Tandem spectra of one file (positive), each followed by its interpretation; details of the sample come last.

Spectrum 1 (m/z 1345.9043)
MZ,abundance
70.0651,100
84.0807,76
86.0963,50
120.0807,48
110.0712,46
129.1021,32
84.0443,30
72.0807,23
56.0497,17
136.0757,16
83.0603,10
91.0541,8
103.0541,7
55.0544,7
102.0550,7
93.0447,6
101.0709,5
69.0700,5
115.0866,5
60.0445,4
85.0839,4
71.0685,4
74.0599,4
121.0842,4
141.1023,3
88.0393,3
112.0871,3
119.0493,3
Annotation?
Fragments with one fitting formula: 136.0757 C8H10NO+, 129.1021 C6H13N2O+, 120.0807 C8H10N+, 110.0712 C5H8N3+, 103.0541 C8H7+, 102.0550 C4H8NO2+, 93.0447 C5H5N2+, 91.0541 C7H7+, 86.0963 C5H12N+, 84.0807 C5H10N+, 84.0443 C4H6NO+, 83.0603 C4H7N2+, 72.0807 C4H10N+, 70.0651 C4H8N+, 56.0497 C3H6N+, 55.0544 C4H7+. Possible markers: 136.0757 (tyrosine immonium), 120.0807 (phenylalanine immonium), 110.0712 (histidine immonium). RT 5.1 min.

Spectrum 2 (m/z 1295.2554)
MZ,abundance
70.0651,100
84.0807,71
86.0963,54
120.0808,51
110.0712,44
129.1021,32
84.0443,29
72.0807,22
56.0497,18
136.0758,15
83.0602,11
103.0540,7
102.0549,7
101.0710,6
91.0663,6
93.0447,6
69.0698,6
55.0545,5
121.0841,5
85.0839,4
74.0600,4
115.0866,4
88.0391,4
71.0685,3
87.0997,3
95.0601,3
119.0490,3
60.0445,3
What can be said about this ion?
Fragments with one fitting formula: 136.0758 C8H10NO+, 129.1021 C6H13N2O+, 120.0808 C8H10N+, 110.0712 C5H8N3+, 103.0540 C8H7+, 102.0549 C4H8NO2+, 101.0710 C4H9N2O+, 93.0447 C5H5N2+, 86.0963 C5H12N+, 84.0807 C5H10N+, 84.0443 C4H6NO+, 83.0602 C4H7N2+, 72.0807 C4H10N+, 70.0651 C4H8N+, 69.0698 C5H9+, 56.0497 C3H6N+, 55.0545 C4H7+. Possible markers: 136.0758 (tyrosine immonium), 120.0808 (phenylalanine immonium), 110.0712 (histidine immonium). RT 5.1 min.

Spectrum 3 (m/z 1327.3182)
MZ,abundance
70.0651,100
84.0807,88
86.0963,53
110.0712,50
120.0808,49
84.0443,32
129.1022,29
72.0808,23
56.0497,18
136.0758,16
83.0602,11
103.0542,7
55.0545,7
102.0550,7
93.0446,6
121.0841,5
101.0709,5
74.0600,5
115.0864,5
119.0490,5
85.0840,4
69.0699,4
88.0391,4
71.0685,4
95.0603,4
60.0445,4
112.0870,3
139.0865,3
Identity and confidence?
Fragments with one fitting formula: 136.0758 C8H10NO+, 129.1022 C6H13N2O+, 120.0808 C8H10N+, 110.0712 C5H8N3+, 103.0542 C8H7+, 102.0550 C4H8NO2+, 101.0709 C4H9N2O+, 93.0446 C5H5N2+, 86.0963 C5H12N+, 84.0807 C5H10N+, 84.0443 C4H6NO+, 83.0602 C4H7N2+, 74.0600 C3H8NO+, 72.0808 C4H10N+, 70.0651 C4H8N+, 56.0497 C3H6N+, 55.0545 C4H7+. Possible markers: 136.0758 (tyrosine immonium), 120.0808 (phenylalanine immonium), 110.0712 (histidine immonium). RT 5.1 min.

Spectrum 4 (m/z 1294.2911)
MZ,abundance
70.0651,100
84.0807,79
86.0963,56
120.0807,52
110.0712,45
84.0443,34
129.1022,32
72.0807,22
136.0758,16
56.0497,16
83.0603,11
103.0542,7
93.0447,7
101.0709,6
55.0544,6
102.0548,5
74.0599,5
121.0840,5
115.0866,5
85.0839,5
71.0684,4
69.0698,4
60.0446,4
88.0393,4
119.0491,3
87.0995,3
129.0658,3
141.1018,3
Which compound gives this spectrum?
Fragments with one fitting formula: 136.0758 C8H10NO+, 129.1022 C6H13N2O+, 120.0807 C8H10N+, 110.0712 C5H8N3+, 103.0542 C8H7+, 102.0548 C4H8NO2+, 101.0709 C4H9N2O+, 93.0447 C5H5N2+, 86.0963 C5H12N+, 84.0807 C5H10N+, 84.0443 C4H6NO+, 83.0603 C4H7N2+, 74.0599 C3H8NO+, 72.0807 C4H10N+, 70.0651 C4H8N+, 56.0497 C3H6N+, 55.0544 C4H7+. Possible markers: 136.0758 (tyrosine immonium), 120.0807 (phenylalanine immonium), 110.0712 (histidine immonium). RT 5.1 min.

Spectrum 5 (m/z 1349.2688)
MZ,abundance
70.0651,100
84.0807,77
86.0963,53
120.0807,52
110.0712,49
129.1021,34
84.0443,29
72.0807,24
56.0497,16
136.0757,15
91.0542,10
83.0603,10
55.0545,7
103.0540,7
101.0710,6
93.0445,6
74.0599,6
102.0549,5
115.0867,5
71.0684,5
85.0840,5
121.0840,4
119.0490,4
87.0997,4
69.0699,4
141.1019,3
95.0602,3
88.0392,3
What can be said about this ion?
Fragments with one fitting formula: 136.0757 C8H10NO+, 129.1021 C6H13N2O+, 120.0807 C8H10N+, 115.0867 C5H11N2O+, 110.0712 C5H8N3+, 103.0540 C8H7+, 102.0549 C4H8NO2+, 101.0710 C4H9N2O+, 93.0445 C5H5N2+, 91.0542 C7H7+, 86.0963 C5H12N+, 84.0807 C5H10N+, 84.0443 C4H6NO+, 83.0603 C4H7N2+, 74.0599 C3H8NO+, 72.0807 C4H10N+, 70.0651 C4H8N+, 56.0497 C3H6N+, 55.0545 C4H7+. Possible markers: 120.0807 (phenylalanine immonium), 110.0712 (histidine immonium), 86.0963 (leucine or isoleucine immonium). RT 5.1 min.

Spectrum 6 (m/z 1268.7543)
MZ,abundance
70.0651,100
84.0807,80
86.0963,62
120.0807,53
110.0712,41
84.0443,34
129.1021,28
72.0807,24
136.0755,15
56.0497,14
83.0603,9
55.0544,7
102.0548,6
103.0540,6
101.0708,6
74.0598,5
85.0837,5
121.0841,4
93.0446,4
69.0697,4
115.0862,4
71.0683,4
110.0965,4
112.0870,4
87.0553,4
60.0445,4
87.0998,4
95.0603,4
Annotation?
Fragments with one fitting formula: 136.0755 C8H10NO+, 129.1021 C6H13N2O+, 120.0807 C8H10N+, 110.0712 C5H8N3+, 103.0540 C8H7+, 102.0548 C4H8NO2+, 101.0708 C4H9N2O+, 86.0963 C5H12N+, 84.0807 C5H10N+, 84.0443 C4H6NO+, 83.0603 C4H7N2+, 74.0598 C3H8NO+, 72.0807 C4H10N+, 70.0651 C4H8N+, 56.0497 C3H6N+, 55.0544 C4H7+. Possible markers: 136.0755 (tyrosine immonium), 120.0807 (phenylalanine immonium), 110.0712 (histidine immonium). RT 5.1 min.

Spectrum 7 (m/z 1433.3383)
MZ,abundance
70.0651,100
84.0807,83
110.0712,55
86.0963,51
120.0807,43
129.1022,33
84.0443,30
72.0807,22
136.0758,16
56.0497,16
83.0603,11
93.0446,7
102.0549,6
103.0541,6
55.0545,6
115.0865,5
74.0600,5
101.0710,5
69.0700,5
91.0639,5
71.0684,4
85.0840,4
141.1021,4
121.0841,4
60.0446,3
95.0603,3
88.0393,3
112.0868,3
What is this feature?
Fragments with one fitting formula: 136.0758 C8H10NO+, 129.1022 C6H13N2O+, 120.0807 C8H10N+, 115.0865 C5H11N2O+, 110.0712 C5H8N3+, 103.0541 C8H7+, 102.0549 C4H8NO2+, 93.0446 C5H5N2+, 86.0963 C5H12N+, 84.0807 C5H10N+, 84.0443 C4H6NO+, 83.0603 C4H7N2+, 72.0807 C4H10N+, 70.0651 C4H8N+, 56.0497 C3H6N+, 55.0545 C4H7+. Possible markers: 136.0758 (tyrosine immonium), 120.0807 (phenylalanine immonium), 110.0712 (histidine immonium). RT 5.1 min.

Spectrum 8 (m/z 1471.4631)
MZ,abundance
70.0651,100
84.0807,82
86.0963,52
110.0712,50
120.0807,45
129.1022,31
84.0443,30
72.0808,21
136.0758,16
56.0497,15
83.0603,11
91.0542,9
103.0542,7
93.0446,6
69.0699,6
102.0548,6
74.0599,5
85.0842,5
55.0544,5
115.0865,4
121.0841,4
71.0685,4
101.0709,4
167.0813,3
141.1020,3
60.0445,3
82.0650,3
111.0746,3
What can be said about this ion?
Fragments with one fitting formula: 136.0758 C8H10NO+, 129.1022 C6H13N2O+, 120.0807 C8H10N+, 110.0712 C5H8N3+, 103.0542 C8H7+, 102.0548 C4H8NO2+, 93.0446 C5H5N2+, 91.0542 C7H7+, 86.0963 C5H12N+, 84.0807 C5H10N+, 84.0443 C4H6NO+, 83.0603 C4H7N2+, 72.0808 C4H10N+, 70.0651 C4H8N+, 69.0699 C5H9+, 56.0497 C3H6N+. Possible markers: 136.0758 (tyrosine immonium), 120.0807 (phenylalanine immonium), 110.0712 (histidine immonium). RT 5.2 min.

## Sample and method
Species: Mus musculus
Acquired on: Q Exactive
Preparation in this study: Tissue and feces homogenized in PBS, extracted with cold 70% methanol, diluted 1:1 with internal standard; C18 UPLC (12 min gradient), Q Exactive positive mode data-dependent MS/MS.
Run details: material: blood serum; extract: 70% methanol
Study: BAAT knockout mouse metabolome
Accession: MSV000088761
